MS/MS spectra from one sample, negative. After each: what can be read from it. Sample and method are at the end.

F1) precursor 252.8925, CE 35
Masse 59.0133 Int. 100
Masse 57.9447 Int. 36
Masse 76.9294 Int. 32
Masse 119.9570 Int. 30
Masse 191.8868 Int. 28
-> Reads as inorganic or metal-containing ion. (p = 0.65) The spectrum may be mixed. It comes off at 20.2 min.

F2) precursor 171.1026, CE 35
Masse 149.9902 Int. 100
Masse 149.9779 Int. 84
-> Best ion formula, uncertain: C9H15O3-. A better scan would help confirm this. Some main peaks are unassigned, so the spectrum may be mixed. The spectrum may be mixed. It comes off at 20.2 min.

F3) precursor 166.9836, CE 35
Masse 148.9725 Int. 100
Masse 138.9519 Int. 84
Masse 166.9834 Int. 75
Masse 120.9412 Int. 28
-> Reads as inorganic or metal-containing ion. A better scan would help confirm this. (p = 0.78). It comes off at 20.2 min.

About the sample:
Organism: Vibrio cholerae
Mass spectrometer: Thermo Fusion Orbitrap
Study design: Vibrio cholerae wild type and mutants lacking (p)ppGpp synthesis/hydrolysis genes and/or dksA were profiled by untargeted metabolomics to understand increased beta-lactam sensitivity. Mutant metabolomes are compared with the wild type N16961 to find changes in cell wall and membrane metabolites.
Method: hilic neg
Strain: N16961 background
Material: bacterial cells
This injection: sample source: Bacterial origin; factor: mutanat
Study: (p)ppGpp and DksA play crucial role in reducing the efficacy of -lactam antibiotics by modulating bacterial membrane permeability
